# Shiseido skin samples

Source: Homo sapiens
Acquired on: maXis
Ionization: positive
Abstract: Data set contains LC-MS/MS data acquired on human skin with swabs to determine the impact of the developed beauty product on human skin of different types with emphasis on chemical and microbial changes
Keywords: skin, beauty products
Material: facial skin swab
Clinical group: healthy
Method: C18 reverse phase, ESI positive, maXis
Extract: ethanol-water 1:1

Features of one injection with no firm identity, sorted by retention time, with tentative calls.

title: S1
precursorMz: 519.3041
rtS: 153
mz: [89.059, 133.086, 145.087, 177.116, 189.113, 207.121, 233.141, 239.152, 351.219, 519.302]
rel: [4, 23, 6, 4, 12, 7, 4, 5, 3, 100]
Fragments with one fitting formula: 89.059 C4H9O2+.

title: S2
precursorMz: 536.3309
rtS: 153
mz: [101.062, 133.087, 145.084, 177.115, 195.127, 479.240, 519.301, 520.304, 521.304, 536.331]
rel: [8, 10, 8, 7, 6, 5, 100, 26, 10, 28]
Candidate ion formulas, none certain: C28H46N3O7+, score 0.13. Losses from the precursor: NH3 to 519.301. Fragments with one fitting formula: 101.062 C5H9O2+.

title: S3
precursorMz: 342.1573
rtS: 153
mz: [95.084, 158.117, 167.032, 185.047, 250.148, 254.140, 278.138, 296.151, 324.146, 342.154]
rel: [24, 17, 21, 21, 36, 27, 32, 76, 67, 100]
Losses from the precursor: H2O to 324.146, CH2O2 to 296.151.

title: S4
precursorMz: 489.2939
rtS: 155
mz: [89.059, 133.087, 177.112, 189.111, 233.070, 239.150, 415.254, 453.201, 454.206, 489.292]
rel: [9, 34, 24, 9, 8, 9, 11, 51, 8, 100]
C21H45O12+; most likely C21H44O12 as [M+H]+. No structure assigned. A better scan would help confirm this.

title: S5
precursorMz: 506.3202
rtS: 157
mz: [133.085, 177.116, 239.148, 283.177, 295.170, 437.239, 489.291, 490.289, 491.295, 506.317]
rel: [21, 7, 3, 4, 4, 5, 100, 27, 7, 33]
Ion formula C21H48NO12+; adduct and structure open. A better scan would help confirm this.

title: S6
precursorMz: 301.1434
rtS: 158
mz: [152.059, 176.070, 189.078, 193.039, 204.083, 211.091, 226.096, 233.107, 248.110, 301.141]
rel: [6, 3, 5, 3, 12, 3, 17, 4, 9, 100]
Best ion formula, uncertain: C16H22NaO4+. This ion alone may not settle the call.

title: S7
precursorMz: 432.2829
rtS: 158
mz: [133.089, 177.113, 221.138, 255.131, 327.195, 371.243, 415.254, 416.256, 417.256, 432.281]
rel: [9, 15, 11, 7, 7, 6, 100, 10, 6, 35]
Best ion formula, uncertain: C18H42NO10+. This ion alone may not settle the call.

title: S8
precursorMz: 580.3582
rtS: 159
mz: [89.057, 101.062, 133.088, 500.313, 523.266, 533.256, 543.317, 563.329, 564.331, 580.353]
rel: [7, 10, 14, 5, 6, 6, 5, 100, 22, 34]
Candidate ion formulas, none certain: C30H50N3O8+, score 0.18; C28H51N3NaO8+, score 0.09. Losses from the precursor: NH3 to 563.329. Fragments with one fitting formula: 101.062 C5H9O2+.

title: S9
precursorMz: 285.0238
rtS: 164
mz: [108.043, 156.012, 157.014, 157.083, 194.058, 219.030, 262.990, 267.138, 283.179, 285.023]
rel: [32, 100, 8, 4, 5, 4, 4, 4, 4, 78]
Peaks explained: 156.012 C6H6NO2S+, 108.043 C6H6NO+. Likely Sulfachloropyridazine, Nc1ccc(S(=O)(=O)Nc2ccc(Cl)nn2)cc1 (C10H9ClN4O2S, [M+H]+). Class: Benzene and substituted derivatives.
Ranked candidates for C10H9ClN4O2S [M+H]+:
  Sulfachloropyridazine, Nc1ccc(S(=O)(=O)Nc2ccc(Cl)nn2)cc1 (0.76)
  Sulfaclozine, Nc1ccc(S(=O)(=O)Nc2cncc(Cl)n2)cc1 (0.11)
  something else (0.13)

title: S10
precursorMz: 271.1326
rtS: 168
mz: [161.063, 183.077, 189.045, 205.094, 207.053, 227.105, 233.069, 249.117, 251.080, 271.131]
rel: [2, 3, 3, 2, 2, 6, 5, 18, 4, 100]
Probably not a sample metabolite as such: calcium adduct ion, CaC9H24N2O3Na+.

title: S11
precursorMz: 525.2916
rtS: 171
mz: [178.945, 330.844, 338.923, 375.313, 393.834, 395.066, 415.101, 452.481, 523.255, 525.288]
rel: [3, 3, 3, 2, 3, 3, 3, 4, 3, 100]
Best ion formula, uncertain: C22H46NaO12+. This ion alone may not settle the call.

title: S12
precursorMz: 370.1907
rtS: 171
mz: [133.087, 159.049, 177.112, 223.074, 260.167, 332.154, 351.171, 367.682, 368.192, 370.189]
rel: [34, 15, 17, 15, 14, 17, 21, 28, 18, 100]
Not annotated.

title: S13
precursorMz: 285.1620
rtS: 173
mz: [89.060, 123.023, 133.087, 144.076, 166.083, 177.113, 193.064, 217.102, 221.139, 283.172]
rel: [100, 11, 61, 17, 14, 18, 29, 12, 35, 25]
C17H21N2O2+; most likely C17H20N2O2 as [M+H]+. No structure assigned. A better scan would help confirm this.

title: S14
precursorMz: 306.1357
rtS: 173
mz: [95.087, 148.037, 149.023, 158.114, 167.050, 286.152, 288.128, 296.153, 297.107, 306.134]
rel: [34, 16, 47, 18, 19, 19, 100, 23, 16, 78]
Fragments with one fitting formula: 95.087 C7H11+.

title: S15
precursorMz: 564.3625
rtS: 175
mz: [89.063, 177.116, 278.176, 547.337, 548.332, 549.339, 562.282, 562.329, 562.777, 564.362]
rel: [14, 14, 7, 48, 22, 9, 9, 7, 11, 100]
Ion formula C24H54NO13+; adduct and structure open. A better scan would help confirm this.

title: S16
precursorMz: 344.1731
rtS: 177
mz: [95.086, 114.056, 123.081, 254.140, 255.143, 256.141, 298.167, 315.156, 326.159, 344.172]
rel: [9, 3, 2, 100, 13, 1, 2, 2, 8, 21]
Candidate ion formulas, none certain: C16H26NO7+, score 0.74. Top candidate: [M+H]+ of C16H25NO7.

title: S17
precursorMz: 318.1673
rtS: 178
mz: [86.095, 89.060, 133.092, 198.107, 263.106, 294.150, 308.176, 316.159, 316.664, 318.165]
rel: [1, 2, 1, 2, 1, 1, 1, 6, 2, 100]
Best ion formula, uncertain: C16H25NNaO4+. This ion alone may not settle the call.

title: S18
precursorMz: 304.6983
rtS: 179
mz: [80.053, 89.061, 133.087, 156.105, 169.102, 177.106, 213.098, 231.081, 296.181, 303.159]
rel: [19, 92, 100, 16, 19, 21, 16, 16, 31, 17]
Fragments with one fitting formula: 89.061 C4H9O2+.

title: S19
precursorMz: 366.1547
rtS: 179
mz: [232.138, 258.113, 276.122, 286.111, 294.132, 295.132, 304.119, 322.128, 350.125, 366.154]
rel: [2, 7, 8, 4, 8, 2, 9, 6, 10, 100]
Candidate ion formulas, none certain: C18H24NO7+, score 0.52.

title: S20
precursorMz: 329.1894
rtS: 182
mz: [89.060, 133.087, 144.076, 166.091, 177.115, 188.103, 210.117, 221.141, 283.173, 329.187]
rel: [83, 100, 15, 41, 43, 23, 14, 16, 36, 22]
Best ion formula, uncertain: C19H25N2O3+. A better scan would help confirm this.

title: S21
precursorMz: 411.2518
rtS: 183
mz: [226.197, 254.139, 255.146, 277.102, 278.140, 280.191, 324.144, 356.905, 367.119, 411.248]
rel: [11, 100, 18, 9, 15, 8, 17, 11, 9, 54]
C21H35N2O6+; most likely C21H34N2O6 as [M+H]+. No structure assigned. Class: Carboxylic acids and derivatives. A better scan would help confirm this.
Ranked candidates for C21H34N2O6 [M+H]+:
  O=C(CCCC(=O)NCC1CCC(C(=O)O)CC1)NCC1CCC(C(=O)O)CC1 (in silico) (0.12)
  something else (0.88)

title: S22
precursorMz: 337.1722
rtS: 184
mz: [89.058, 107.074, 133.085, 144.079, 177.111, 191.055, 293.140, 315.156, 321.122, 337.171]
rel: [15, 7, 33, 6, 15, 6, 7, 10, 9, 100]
Not annotated.

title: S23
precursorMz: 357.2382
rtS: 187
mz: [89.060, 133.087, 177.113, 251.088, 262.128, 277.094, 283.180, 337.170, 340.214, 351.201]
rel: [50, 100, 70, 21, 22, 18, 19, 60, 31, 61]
Losses from the precursor: NH3 to 340.214. Fragments with one fitting formula: 89.060 C4H9O2+.

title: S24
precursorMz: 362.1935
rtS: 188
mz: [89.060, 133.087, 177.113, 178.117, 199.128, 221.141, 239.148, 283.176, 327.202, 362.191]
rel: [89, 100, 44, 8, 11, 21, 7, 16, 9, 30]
Fragments with one fitting formula: 89.060 C4H9O2+.

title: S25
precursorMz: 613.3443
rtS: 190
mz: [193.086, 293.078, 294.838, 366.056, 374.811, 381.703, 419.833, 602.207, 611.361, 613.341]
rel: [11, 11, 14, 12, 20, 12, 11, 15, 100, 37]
Best ion formula, uncertain: C26H54NaO14+. This ion alone may not settle the call. Much of the strong signal is not assigned to this ion.

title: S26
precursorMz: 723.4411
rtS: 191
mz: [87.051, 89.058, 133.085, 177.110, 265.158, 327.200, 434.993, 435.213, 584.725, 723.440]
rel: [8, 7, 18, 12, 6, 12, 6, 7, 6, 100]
Main product ions: 327.200 C14H31O8+, 133.085 C6H13O3+. Likely HO-PEG16-OH, OCCOCCOCCOCCOCCOCCOCCOCCOCCOCCOCCOCCOCCOCCOCCOCCO (C32H66O17, [M+H]+).

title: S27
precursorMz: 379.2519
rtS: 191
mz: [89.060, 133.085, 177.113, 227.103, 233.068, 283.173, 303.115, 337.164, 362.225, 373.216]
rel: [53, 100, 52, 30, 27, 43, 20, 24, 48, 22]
Losses from the precursor: NH3 to 362.225. Fragments with one fitting formula: 89.060 C4H9O2+.

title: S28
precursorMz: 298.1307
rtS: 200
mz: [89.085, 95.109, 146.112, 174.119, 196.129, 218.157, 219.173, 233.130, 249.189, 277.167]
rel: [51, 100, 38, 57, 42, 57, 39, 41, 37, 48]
Best ion formula, uncertain: C14H20NO6+. A better scan would help confirm this. Much of the strong signal is not assigned to this ion.

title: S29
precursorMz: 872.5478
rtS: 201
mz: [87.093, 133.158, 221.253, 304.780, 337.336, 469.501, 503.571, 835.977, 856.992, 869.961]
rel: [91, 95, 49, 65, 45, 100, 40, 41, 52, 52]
Best ion formula, uncertain: C38H82NO20+. A better scan would help confirm this.

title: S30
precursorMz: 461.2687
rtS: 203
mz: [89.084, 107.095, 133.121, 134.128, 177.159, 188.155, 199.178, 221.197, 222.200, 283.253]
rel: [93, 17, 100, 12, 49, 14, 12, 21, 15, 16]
Fragments with one fitting formula: 134.128 C5H16N3O+, 133.121 C7H17O2+.

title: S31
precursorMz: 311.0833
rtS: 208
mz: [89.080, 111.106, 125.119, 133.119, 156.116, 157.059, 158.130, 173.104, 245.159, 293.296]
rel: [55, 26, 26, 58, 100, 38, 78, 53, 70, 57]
Ion formula C12H15N4O4S+; adduct and structure open. A better scan would help confirm this.

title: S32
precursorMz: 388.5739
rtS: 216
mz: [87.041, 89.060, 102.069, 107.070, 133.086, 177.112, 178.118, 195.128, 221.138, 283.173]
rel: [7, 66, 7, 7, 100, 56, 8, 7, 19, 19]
Fragments with one fitting formula: 107.070 C4H11O3+, 89.060 C4H9O2+.

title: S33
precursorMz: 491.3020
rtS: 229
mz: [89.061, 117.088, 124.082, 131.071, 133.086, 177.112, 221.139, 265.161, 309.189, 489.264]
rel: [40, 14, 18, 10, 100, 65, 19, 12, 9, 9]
Fragments with one fitting formula: 89.061 C4H9O2+.

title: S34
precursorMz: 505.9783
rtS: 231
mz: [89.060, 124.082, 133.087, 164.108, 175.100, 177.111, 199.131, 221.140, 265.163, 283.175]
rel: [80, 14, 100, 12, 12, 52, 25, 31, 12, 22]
Fragments with one fitting formula: 89.060 C4H9O2+.
